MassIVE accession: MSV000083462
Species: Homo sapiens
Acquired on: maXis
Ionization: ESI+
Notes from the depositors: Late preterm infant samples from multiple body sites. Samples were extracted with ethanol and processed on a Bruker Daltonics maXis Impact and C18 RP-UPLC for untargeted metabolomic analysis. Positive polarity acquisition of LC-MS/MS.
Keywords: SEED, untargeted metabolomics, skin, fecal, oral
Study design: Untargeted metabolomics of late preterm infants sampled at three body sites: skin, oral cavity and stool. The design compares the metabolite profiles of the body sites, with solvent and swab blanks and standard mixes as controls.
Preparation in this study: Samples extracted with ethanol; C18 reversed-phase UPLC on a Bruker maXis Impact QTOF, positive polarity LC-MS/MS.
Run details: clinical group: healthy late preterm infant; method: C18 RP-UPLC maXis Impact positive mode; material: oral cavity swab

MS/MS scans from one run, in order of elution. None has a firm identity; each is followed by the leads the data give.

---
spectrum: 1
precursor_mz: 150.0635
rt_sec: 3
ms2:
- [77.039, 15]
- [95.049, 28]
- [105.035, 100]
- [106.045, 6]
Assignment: The ion is C9H9O2+. The selected precursor is its M+1 isotope peak.

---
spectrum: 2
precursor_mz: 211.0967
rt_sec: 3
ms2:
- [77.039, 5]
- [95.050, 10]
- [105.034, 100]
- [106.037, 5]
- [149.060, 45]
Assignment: [M+H]+ of C11H14O4, probably 2-(2-Hydroxyethoxy)ethyl benzoate, O=C(OCCOCCO)c1ccccc1.
Annotated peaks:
  77.039 C6H5+ phenyl
  95.050 C6H7O+
  105.034 C7H5O+ benzoyl
  149.060 C9H9O2+ (*CCOC(=O)c1ccccc1)
Possible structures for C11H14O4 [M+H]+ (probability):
  2-(2-Hydroxyethoxy)ethyl benzoate, O=C(OCCOCCO)c1ccccc1: 0.75
  something else: 0.25

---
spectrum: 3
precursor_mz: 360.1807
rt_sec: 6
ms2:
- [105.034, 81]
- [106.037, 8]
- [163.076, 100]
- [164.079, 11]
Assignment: Tentatively Di(propylene glycol) dibenzoate, CC(COCC(C)OC(=O)c1ccccc1)OC(=O)c1ccccc1 (C20H22O5, [M+NH4]+).
Annotated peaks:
  105.034 C7H5O+
  163.076 C10H11O2+
Possible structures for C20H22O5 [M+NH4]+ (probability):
  Di(propylene glycol) dibenzoate, CC(COCC(C)OC(=O)c1ccccc1)OC(=O)c1ccccc1: 0.63
  2-(2-benzoyloxypropoxy)propyl benzoate, CC(COC(=O)c1ccccc1)OCC(C)OC(=O)c1ccccc1: 0.14
  2-(1-benzoyloxypropan-2-yloxy)propyl benzoate, CC(COC(=O)c1ccccc1)OC(C)COC(=O)c1ccccc1: 0.06
  3-(3-benzoyloxypropoxy)propyl benzoate, O=C(OCCCOCCCOC(=O)c1ccccc1)c1ccccc1: 0.04
  something else: 0.13

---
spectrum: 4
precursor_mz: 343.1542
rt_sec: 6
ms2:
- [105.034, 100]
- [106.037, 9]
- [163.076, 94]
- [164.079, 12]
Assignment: Tentatively Di(propylene glycol) dibenzoate, CC(COCC(C)OC(=O)c1ccccc1)OC(=O)c1ccccc1 (C20H22O5, [M+H]+). Class: Benzene and substituted derivatives.
Annotated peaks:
  105.034 C7H5O+
  163.076 C10H11O2+
Possible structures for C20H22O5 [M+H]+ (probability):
  Di(propylene glycol) dibenzoate, CC(COCC(C)OC(=O)c1ccccc1)OC(=O)c1ccccc1: 0.61
  2-(2-benzoyloxypropoxy)propyl benzoate, CC(COC(=O)c1ccccc1)OCC(C)OC(=O)c1ccccc1: 0.11
  3-(3-benzoyloxypropoxy)propyl benzoate, O=C(OCCCOCCCOC(=O)c1ccccc1)c1ccccc1: 0.10
  2-(1-benzoyloxypropan-2-yloxy)propyl benzoate, CC(COC(=O)c1ccccc1)OC(C)COC(=O)c1ccccc1: 0.09
  something else: 0.09

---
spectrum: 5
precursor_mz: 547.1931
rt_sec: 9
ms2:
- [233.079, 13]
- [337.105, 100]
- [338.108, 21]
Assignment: Formula candidates: C26H31N2O11+ (score 0.09, explains 100%). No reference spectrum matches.

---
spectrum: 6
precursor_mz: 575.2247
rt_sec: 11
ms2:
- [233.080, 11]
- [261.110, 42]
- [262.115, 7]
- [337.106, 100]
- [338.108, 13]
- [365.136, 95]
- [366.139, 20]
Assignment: Ion C31H36NaO9+, likely [M+Na]+ of C31H36O9; structure open.

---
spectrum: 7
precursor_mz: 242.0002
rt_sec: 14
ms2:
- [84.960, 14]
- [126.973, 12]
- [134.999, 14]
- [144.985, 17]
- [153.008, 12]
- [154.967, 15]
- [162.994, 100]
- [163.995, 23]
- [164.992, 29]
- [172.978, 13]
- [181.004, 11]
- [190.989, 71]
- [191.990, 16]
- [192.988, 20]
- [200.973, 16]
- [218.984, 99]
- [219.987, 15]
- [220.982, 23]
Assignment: Reads as inorganic or metal-containing ion.

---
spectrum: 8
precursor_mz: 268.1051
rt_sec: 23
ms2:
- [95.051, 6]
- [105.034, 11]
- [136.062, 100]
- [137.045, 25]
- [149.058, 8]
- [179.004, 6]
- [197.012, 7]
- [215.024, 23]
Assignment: Tentatively Adenosine, Nc1ncnc2c1ncn2C1OC(CO)C(O)C1O (C10H13N5O4, [M+H]+).
Annotated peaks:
  95.051 C6H7O+
  105.034 C7H5O+
  136.062 C5H6N5+
  137.045 C5H5N4O+
  149.058 C4H9N2O4+
Possible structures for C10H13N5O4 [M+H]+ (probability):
  Adenosine, Nc1ncnc2c1ncn2C1OC(CO)C(O)C1O: 0.52
  something else: 0.48

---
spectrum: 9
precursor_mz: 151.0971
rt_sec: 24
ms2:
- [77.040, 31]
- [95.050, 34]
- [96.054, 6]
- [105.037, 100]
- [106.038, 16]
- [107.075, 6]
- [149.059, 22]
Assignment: The ion is C6H15O4+. Some main peaks are unassigned, so the spectrum may be mixed.

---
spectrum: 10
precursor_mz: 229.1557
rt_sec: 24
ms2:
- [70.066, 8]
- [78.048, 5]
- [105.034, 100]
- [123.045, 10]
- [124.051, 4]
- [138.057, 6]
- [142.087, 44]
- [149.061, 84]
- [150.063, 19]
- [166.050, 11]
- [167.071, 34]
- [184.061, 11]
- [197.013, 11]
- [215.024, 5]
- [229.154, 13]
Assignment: The ion is C11H21N2O3+. This scan alone may not settle the call. Some main peaks are unassigned, so the spectrum may be mixed.

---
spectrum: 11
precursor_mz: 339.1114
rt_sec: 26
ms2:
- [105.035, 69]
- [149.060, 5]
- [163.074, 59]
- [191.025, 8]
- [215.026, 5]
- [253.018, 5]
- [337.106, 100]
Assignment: [M+Na]+ of C18H18O5, probably Diethylene glycol dibenzoate, O=C(OCCOCCOC(=O)c1ccccc1)c1ccccc1. The selected precursor is its M+2 isotope peak.

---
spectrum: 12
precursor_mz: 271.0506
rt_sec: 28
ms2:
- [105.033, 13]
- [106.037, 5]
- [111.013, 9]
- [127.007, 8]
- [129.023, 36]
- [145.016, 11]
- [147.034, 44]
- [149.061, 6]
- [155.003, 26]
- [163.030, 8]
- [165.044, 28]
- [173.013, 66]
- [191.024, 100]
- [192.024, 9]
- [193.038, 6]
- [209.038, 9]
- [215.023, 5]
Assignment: Reads as metal adduct ion.

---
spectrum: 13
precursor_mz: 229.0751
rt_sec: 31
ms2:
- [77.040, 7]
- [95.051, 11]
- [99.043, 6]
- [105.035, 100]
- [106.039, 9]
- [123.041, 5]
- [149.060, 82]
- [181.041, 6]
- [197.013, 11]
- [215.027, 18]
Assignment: Formula candidates: C8H13N4O2S+ (score 0.12, explains 71%). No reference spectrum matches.

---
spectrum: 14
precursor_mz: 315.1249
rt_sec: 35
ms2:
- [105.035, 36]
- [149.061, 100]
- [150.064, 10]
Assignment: [M+H]+ of C18H18O5; probably Diethylene glycol dibenzoate, O=C(OCCOCCOC(=O)c1ccccc1)c1ccccc1 or a near isomer.
Annotated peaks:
  105.035 C7H5O+
  149.061 C9H9O2+
Possible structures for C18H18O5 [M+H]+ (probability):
  Diethylene glycol dibenzoate, O=C(OCCOCCOC(=O)c1ccccc1)c1ccccc1: 0.48
  something else: 0.52

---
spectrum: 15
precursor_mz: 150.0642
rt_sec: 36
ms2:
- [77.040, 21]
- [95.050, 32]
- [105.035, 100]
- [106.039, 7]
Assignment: The ion is C9H9O2+. The selected precursor is its M+1 isotope peak.

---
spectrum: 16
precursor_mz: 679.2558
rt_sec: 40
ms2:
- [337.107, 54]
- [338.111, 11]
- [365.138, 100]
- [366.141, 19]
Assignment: Formula candidates: C33H43O15+ (score 0.19, explains 100%); C40H39O10+ (score 0.11, explains 100%); C28H43N2O17+ (score 0.10, explains 100%). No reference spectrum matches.

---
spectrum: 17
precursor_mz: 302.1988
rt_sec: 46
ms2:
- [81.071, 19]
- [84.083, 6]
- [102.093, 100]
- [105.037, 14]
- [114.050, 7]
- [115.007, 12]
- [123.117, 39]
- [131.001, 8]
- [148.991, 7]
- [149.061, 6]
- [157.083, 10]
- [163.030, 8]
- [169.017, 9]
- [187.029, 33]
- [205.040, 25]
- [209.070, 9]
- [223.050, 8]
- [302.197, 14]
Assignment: Tentatively CC1(C)CC(OC(=O)CCC(=O)O)CC(C)(C)N1CCO (C15H27NO5, [M+H]+). This scan alone may not settle the call.
Annotated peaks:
  81.071 C6H9+
  102.093 C5H12NO+
  123.117 C9H15+
  149.061 C9H9O2+
  302.197 C15H28NO5+ (precursor)
Possible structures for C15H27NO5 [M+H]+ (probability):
  CC1(C)CC(OC(=O)CCC(=O)O)CC(C)(C)N1CCO: 0.57
  CC1(C)CC(O)CC(C)(C)N1CCOC(=O)CCC(=O)O: 0.04
  CCON1C(C)(C)CC(OC(=O)CCC(=O)O)CC1(C)C: 0.03
  CC(O)N1C(C)(C)CC(OC(=O)CCC(=O)O)CC1(C)C: 0.03
  something else: 0.33

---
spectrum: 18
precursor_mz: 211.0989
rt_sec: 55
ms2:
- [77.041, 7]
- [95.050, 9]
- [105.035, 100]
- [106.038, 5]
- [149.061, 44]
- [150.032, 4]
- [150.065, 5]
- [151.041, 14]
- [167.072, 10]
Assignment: [M+H]+ of C11H14O4, probably 2-(2-Hydroxyethoxy)ethyl benzoate, O=C(OCCOCCO)c1ccccc1. Class: Benzene and substituted derivatives.
Annotated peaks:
  95.050 C6H7O+
  105.035 C7H5O+ benzoyl
  149.061 C9H9O2+ (*CCOC(=O)c1ccccc1)
  167.072 C9H11O3+
Possible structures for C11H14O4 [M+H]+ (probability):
  2-(2-Hydroxyethoxy)ethyl benzoate, O=C(OCCOCCO)c1ccccc1: 0.73
  something else: 0.27

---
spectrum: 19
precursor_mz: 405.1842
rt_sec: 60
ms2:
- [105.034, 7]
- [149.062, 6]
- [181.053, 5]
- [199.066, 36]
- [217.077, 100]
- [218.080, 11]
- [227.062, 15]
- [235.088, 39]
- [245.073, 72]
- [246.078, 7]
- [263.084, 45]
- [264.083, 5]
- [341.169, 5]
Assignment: Formula candidates: C21H29N2O4S+ (score 0.16, explains 100%). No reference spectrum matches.

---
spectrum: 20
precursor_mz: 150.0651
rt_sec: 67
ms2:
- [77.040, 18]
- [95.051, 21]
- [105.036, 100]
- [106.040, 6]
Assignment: Ion formula probably C7H8N3O+. This scan alone may not settle the call. Some main peaks are unassigned, so the spectrum may be mixed.

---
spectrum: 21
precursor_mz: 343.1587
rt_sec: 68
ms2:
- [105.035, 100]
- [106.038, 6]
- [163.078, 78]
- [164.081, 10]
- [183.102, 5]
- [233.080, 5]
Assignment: Tentatively Di(propylene glycol) dibenzoate, CC(COCC(C)OC(=O)c1ccccc1)OC(=O)c1ccccc1 (C20H22O5, [M+H]+). Class: Benzene and substituted derivatives.
Annotated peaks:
  105.035 C7H5O+
  163.078 C10H11O2+
  183.102 C10H15O3+
  233.080 C13H13O4+
Possible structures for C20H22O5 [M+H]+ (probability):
  Di(propylene glycol) dibenzoate, CC(COCC(C)OC(=O)c1ccccc1)OC(=O)c1ccccc1: 0.60
  2-(2-benzoyloxypropoxy)propyl benzoate, CC(COC(=O)c1ccccc1)OCC(C)OC(=O)c1ccccc1: 0.11
  3-(3-benzoyloxypropoxy)propyl benzoate, O=C(OCCCOCCCOC(=O)c1ccccc1)c1ccccc1: 0.10
  2-(1-benzoyloxypropan-2-yloxy)propyl benzoate, CC(COC(=O)c1ccccc1)OC(C)COC(=O)c1ccccc1: 0.09
  something else: 0.10

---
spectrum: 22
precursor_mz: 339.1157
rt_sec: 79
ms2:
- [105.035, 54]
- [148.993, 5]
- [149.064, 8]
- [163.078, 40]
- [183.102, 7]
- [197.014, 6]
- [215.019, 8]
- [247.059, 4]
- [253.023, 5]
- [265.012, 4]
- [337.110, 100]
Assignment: Ion formula probably C18H18NaO5+. The selected precursor is its M+2 isotope peak.

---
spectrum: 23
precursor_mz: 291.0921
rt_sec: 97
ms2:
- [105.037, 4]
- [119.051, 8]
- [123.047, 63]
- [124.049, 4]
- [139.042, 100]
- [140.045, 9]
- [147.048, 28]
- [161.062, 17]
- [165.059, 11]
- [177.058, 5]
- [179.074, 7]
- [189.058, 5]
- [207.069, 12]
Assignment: Formula candidates: C13H15N4O2S+ (score 0.43, explains 94%). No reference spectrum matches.

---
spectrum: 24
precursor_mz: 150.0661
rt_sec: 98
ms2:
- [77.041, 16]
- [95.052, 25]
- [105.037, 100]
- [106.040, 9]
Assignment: Ion C7H8N3O+, likely [M+H]+ of C7H7N3O; structure open. Some main peaks are unassigned, so the spectrum may be mixed.

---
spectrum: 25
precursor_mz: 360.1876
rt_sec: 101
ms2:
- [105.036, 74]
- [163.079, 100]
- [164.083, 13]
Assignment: Formula candidates: C17H30NO5S+ (score 0.09, explains 100%). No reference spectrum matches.
